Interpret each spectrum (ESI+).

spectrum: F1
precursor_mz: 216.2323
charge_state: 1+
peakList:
  216.2320: 100  # C13H30NO+ precursor
  83.0856: 27  # C6H11+
  198.2209: 23  # C13H28N+
  97.1011: 22  # C7H13+
  87.9770: 9
  157.0262: 8
  111.1168: 6  # C8H15+
  173.9892: 6
  166.2181: 3
Tentatively the lipid SPB 13:0;O (C13H29NO, [M+H]+). Confidence 0.56. It comes off at 3.9 min.

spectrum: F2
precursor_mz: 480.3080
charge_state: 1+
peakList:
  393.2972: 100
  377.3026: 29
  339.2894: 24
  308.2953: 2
The ion is C23H47NO7P+. It comes off at 5.0 min.

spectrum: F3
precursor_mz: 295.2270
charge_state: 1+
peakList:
  90.9766: 100
  277.2164: 57  # C18H29O2+
  95.0856: 53  # C7H11+
  81.0700: 53  # C6H9+
  107.0856: 43  # C8H11+
  135.1166: 37  # C10H15+
  93.0700: 36  # C7H9+
  158.9634: 36
  99.0803: 30  # C6H11O+
  121.1010: 30  # C9H13+
C18H31O3+; most likely C18H30O3 as [M+H]+. No structure assigned. Confidence 0.79. It comes off at 4.3 min.

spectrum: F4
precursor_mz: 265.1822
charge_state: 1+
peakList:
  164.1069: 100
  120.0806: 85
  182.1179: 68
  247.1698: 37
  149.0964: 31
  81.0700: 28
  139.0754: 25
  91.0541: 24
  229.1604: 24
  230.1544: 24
Mass differences fit 2 H2O to 229.1604. It comes off at 3.2 min.

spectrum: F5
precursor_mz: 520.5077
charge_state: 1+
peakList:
  208.2057: 100  # C14H26N+
  264.2680: 26  # C18H34N+
  196.2063: 12  # C13H26N+
  520.5077: 7  # C34H66NO2+ precursor
  226.2168: 7  # C14H28NO+
  236.2377: 5  # C16H30N+
  82.0652: 5  # C5H8N+
  95.0856: 4
  252.2675: 3
  502.5042: 3
Likely the lipid Cer 34:1;O2 (C34H67NO3, [M+H-H2O]+). Confidence 0.76. It comes off at 11.7 min.

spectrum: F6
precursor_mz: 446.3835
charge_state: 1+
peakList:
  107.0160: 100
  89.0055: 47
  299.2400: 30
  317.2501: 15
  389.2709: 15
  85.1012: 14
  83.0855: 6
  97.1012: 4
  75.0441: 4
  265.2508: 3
Small ions: 85.1012 C6H13+, 83.0855 C6H11+. It comes off at 5.2 min.

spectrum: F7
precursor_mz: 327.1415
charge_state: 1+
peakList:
  327.1416: 100  # C14H24NaO7+ precursor
  209.0782: 24  # C9H14NaO4+
  227.0885: 19  # C9H16NaO5+
  223.0939: 15  # C10H16NaO4+
  123.0805: 7  # C8H11O+
  79.0545: 7  # C6H7+
  93.0698: 6  # C7H9+
  107.0856: 6  # C8H11+
  291.1952: 6
  273.1845: 5
C14H24NaO7+; most likely C14H24O7 as [M+Na]+. No structure assigned. A better scan would help confirm this. Confidence 0.89. It comes off at 3.5 min.
Chance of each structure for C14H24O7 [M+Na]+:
CCOC(=O)CC(C)OC(=O)CC(C)OC(=O)CC(C)O, p=0.21
6-[4-(4-hydroxybutanoyloxy)butanoyloxy]hexanoic acid, O=C(O)CCCCCOC(=O)CCCOC(=O)CCCO, p=0.03
something else, p=0.76

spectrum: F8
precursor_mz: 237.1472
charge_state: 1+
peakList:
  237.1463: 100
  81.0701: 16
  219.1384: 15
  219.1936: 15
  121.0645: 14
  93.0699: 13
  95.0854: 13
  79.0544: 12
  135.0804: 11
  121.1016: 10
Small ions: 135.0804 C9H11O+, 121.1016 C9H13+, 121.0645 C8H9O+, 95.0854 C7H11+, 93.0699 C7H9+, 81.0701 C6H9+, 79.0544 C6H7+. It comes off at 3.4 min.

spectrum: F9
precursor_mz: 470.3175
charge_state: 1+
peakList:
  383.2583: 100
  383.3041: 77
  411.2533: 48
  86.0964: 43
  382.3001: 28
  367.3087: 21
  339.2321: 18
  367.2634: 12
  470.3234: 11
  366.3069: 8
Small ions: 86.0964 C5H12N+. Possible markers: 86.0964 (leucine or isoleucine immonium). It comes off at 5.2 min.

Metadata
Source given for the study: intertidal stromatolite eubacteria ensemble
Mass spectrometer: Q Exactive
Preparation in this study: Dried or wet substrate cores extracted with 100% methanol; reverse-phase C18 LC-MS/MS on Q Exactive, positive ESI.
Core depth: middle
Time: day 2
Setting: Middle of pool
Material: stromatolite substrate core
Method: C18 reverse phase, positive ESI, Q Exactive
Extract: methanol (100%)
Dataset: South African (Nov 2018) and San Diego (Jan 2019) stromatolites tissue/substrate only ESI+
